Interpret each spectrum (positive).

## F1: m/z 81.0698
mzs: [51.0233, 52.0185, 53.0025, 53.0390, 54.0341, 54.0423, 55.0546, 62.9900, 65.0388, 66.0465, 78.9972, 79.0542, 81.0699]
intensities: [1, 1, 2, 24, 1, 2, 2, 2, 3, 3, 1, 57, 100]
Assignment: Ion formula C6H9+; adduct and structure open. Retention time: 396 s.

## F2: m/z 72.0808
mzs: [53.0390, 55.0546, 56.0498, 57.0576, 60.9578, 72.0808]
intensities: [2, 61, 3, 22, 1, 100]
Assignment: Likely formula C4H9N ([M+H]+, ion C4H10N+). Retention time: 396 s.
Assigned peaks: 72.0808 C4H10N+ precursor | 56.0498 C3H6N+ (CH4 lost) | 55.0546 C4H7+ (NH3 lost)
Structure candidates, most likely first: Pyrrolidine, C1CCNC1 as [M+H]+, p=19% | 1-amino-2-methylpropan-2-ol, CC(C)(O)CN as [M+H-H2O]+, p=5% | something else, p=76%

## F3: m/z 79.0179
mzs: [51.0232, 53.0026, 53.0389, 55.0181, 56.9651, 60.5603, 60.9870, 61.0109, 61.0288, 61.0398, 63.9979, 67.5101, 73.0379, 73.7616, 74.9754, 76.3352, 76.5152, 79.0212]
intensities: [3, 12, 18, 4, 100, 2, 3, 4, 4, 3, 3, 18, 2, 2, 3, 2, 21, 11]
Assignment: Ion formula C5H3O+; adduct and structure open. Another ion of the same compound would help confirm this. Much of the strong signal is not assigned to this ion. Retention time: 397 s.

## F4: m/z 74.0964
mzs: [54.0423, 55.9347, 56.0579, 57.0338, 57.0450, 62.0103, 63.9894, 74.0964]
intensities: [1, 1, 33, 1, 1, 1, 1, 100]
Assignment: Ion formula C4H12N+; adduct and structure open. Retention time: 397 s.

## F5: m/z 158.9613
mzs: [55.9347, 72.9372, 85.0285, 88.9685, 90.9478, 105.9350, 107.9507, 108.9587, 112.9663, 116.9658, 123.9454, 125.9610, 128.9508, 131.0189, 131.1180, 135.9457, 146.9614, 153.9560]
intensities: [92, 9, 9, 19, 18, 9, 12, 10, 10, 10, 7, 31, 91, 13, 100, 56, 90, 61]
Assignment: Reads as inorganic or metal-containing ion. Retention time: 397 s.

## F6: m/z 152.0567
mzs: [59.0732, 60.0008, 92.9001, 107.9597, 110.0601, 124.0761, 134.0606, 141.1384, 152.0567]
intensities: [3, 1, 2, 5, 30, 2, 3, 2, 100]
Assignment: Ion formula C5H6N5O+; adduct and structure open. This scan alone may not settle the call. Retention time: 398 s.

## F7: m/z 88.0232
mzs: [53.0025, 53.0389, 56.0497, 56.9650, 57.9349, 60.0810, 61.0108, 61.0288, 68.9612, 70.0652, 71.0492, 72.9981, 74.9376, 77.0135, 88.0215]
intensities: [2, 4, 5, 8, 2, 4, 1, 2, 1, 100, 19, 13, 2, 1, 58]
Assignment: Formula: undetermined. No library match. Retention time: 398 s.

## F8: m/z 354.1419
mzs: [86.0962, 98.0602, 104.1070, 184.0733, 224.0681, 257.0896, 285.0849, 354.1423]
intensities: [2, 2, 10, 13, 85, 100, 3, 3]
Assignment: Low-mass fragments fit 104.1070 C5H14NO+. Ranked ion formulas (unconfirmed): C12H25N3O7P+ (100% of fragment height); C17H21N3NaO4+ (100% of fragment height). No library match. Retention time: 401 s.

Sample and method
Species: Homo sapiens
Material: serum (reference material SRM 909c)
Method: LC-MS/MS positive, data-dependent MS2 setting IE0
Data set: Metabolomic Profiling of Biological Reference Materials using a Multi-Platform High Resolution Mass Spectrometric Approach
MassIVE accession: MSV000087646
